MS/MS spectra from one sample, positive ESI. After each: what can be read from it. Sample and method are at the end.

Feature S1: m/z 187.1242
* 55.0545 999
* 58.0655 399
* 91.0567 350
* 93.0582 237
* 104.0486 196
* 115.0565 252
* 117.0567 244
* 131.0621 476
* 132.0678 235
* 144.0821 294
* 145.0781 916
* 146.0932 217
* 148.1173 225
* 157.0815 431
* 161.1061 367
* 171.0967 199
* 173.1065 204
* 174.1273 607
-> Tentative composition C12H15N2+. A better scan would help confirm this. Much of the strong signal is not assigned to this ion. tR 1.2 min.

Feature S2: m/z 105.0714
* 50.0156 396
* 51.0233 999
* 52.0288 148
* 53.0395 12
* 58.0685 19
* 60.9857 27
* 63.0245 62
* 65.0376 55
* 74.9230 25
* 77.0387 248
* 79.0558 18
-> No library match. No confident formula. By mass alone: 77.0387 C6H5+, 51.0233 C4H3+. tR 1.2 min.

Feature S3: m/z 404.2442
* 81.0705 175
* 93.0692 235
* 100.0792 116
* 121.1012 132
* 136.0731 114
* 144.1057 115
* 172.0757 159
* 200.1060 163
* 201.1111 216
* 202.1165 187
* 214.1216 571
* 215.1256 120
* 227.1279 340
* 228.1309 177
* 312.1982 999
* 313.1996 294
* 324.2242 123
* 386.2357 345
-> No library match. No confident formula. Mass differences fit H2O to 386.2357. By mass alone: 121.1012 C9H13+, 81.0705 C6H9+. tR 1.2 min.

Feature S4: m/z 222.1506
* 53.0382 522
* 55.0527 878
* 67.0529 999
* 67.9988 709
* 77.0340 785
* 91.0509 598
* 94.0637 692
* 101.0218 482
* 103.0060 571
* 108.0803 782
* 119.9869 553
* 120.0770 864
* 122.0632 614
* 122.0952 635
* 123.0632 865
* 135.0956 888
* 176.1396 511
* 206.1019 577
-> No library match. No confident formula. tR 1.2 min.

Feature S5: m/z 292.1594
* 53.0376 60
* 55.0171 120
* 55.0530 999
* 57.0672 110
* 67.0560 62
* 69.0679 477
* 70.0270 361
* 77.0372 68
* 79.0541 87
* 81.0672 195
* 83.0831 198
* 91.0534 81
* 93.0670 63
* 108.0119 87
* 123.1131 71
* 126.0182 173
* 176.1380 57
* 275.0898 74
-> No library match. No confident formula. By mass alone: 79.0541 C6H7+, 55.0530 C4H7+, 55.0171 C3H3O+. tR 1.3 min.

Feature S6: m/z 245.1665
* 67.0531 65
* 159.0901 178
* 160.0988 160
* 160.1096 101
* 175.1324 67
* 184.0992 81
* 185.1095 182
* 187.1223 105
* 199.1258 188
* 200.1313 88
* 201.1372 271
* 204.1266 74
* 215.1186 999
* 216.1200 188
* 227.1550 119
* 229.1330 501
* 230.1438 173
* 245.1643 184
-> Tentative composition C15H21N2O+. A better scan would help confirm this. Estimated probability 0.67. tR 1.3 min.
Annotated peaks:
67.0531 = C5H7+
159.0901 = C10H11N2+
187.1223 = C12H15N2+
201.1372 = C13H17N2+
215.1186 = C13H15N2O+
227.1550 = C15H19N2+
229.1330 = C14H17N2O+
245.1643 = precursor

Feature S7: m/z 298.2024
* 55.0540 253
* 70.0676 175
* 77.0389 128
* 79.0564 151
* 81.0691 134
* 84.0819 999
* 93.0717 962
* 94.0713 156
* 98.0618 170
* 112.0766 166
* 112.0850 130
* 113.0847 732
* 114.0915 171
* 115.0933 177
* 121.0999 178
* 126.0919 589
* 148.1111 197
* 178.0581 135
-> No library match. No confident formula. By mass alone: 112.0766 C6H10NO+, 84.0819 C5H10N+, 77.0389 C6H5+, 55.0540 C4H7+. Commonly read as 84.0819 (lysine or pipecolate immonium), though other structures fit. tR 1.3 min.

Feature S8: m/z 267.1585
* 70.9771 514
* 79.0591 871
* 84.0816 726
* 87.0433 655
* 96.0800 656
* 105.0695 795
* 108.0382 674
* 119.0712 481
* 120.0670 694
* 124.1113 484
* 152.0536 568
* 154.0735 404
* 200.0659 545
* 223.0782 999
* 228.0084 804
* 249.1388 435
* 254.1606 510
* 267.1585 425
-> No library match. No confident formula. By mass alone: 87.0433 C4H7O2+, 84.0816 C5H10N+. Commonly read as 84.0816 (lysine or pipecolate immonium), though other structures fit. tR 1.3 min.

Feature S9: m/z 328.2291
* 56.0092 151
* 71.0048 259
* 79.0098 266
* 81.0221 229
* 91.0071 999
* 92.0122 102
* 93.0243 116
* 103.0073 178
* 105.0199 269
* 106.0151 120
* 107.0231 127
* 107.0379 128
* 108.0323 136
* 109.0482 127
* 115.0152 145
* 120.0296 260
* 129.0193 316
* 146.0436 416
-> Tentative composition C21H30NO2+. A better scan would help confirm this. Much of the strong signal is not assigned to this ion. tR 2.0 min.

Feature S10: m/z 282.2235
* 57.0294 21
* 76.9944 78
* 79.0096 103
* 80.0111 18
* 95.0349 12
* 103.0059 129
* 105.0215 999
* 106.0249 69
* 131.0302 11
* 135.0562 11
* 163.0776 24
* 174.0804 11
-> Tentative composition C20H28N+. A better scan would help confirm this. Much of the strong signal is not assigned to this ion. tR 2.4 min.

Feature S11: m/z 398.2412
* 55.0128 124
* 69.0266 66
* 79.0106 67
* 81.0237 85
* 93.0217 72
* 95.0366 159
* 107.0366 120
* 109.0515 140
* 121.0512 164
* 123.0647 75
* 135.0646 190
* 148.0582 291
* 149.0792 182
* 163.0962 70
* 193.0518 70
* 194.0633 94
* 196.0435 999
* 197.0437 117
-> Tentative composition C21H33N3NaO3+. This ion alone may not settle the call. tR 2.7 min.

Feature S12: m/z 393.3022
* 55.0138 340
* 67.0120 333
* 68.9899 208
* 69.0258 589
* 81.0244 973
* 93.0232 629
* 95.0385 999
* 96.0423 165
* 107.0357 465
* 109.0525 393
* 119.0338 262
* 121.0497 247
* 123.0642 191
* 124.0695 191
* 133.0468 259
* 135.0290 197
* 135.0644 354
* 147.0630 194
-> Tentative composition C24H41O4+. A better scan would help confirm this. Much of the strong signal is not assigned to this ion. tR 3.3 min.

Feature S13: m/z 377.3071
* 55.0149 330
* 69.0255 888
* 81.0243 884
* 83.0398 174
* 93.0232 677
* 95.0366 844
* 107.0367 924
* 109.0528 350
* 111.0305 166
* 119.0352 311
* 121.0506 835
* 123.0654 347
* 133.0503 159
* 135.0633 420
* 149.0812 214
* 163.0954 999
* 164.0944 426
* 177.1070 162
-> Tentative composition C24H41O3+. A better scan would help confirm this. Much of the strong signal is not assigned to this ion. tR 3.3 min.

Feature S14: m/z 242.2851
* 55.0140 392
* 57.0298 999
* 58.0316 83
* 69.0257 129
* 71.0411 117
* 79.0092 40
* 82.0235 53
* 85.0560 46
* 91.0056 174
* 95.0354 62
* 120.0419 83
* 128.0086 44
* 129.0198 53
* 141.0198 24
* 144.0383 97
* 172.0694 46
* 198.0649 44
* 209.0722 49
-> Composition C16H36N+; not identified further. A better scan would help confirm this. Much of the strong signal is not assigned to this ion. tR 3.4 min.

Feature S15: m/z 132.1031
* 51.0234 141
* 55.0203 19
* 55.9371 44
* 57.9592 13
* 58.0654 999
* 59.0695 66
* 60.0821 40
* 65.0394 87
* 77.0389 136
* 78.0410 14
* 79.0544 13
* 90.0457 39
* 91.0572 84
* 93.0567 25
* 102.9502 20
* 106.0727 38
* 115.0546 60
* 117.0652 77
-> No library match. No confident formula. By mass alone: 58.0654 C3H8N+. tR 3.8 min.

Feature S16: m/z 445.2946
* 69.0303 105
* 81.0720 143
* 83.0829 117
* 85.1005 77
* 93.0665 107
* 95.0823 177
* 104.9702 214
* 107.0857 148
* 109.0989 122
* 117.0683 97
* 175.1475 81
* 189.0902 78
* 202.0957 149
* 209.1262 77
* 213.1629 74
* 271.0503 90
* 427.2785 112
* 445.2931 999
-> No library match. No confident formula. By mass alone: 107.0857 C8H11+, 85.1005 C6H13+. tR 4.0 min.

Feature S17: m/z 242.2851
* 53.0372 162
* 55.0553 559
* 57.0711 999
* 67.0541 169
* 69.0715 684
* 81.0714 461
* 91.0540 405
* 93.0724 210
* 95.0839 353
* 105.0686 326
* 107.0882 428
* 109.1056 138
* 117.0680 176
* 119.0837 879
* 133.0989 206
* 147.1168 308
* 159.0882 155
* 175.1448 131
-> Composition C16H36N+; not identified further. A better scan would help confirm this. Much of the strong signal is not assigned to this ion. tR 4.1 min.

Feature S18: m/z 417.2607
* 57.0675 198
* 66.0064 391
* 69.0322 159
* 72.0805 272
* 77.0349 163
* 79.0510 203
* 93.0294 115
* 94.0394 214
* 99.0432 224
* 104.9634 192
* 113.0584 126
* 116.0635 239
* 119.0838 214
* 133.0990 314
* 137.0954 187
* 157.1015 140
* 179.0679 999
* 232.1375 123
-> Tentative composition C25H37O5+. A better scan would help confirm this. Much of the strong signal is not assigned to this ion. tR 4.3 min.

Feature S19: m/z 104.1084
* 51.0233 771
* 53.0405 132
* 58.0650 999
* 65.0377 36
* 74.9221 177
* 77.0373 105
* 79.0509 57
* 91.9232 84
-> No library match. No confident formula. By mass alone: 58.0650 C3H8N+. tR 4.4 min.

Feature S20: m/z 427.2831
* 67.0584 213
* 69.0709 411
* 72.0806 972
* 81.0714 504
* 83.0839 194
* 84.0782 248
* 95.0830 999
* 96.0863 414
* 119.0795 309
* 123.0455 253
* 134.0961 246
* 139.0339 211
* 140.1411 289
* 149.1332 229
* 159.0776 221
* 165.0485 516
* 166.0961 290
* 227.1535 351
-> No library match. No confident formula. By mass alone: 149.1332 C11H17+, 83.0839 C6H11+, 72.0806 C4H10N+, 69.0709 C5H9+. tR 4.5 min.

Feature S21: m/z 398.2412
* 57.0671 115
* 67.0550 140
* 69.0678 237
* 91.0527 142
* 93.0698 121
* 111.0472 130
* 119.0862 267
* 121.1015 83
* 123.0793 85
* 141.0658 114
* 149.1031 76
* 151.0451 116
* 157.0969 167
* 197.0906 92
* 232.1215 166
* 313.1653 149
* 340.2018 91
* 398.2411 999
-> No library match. No confident formula. By mass alone: 121.1015 C9H13+, 119.0862 C9H11+, 93.0698 C7H9+, 67.0550 C5H7+. tR 4.5 min.

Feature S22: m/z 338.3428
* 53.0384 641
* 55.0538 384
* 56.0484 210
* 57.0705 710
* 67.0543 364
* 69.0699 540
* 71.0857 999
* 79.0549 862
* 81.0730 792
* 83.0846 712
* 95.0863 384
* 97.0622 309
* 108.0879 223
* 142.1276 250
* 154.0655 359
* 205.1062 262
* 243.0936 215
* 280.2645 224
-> Tentative composition C22H44NO+. Estimated probability 0.78. tR 4.5 min.
Annotated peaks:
53.0384 = C4H5+
55.0538 = C4H7+
56.0484 = C3H6N+
57.0705 = C4H9+
67.0543 = C5H7+
69.0699 = C5H9+
71.0857 = C5H11+
79.0549 = C6H7+
83.0846 = C6H11+
95.0863 = C7H11+
280.2645 = C18H34NO+

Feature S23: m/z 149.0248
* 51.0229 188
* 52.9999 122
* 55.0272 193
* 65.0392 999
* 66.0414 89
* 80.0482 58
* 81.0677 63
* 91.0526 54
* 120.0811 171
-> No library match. No confident formula. By mass alone: 51.0229 C4H3+. tR 4.6 min.

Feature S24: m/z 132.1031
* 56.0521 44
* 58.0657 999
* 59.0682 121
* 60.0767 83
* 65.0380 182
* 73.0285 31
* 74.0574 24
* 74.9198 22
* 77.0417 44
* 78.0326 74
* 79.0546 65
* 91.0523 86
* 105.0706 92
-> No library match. No confident formula. By mass alone: 58.0657 C3H8N+. tR 4.6 min.

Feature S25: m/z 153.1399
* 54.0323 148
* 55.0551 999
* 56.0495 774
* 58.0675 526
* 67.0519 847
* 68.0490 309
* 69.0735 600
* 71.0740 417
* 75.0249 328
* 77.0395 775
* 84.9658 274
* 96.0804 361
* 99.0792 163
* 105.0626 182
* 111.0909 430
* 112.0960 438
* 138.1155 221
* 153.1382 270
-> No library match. No confident formula. By mass alone: 56.0495 C3H6N+, 55.0551 C4H7+. tR 4.6 min.

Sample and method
Study organism: Marine sponges, algae and tunicates
Study design: The study prioritised one sponge extract containing a new alkaloid family.
Extract: n-BuOH partition of EtOH extract
Method: UPLC-QTOF MS/MS, Agilent 6545
Material: marine sponge n-BuOH extract
Data set: Marine Specimens Lab
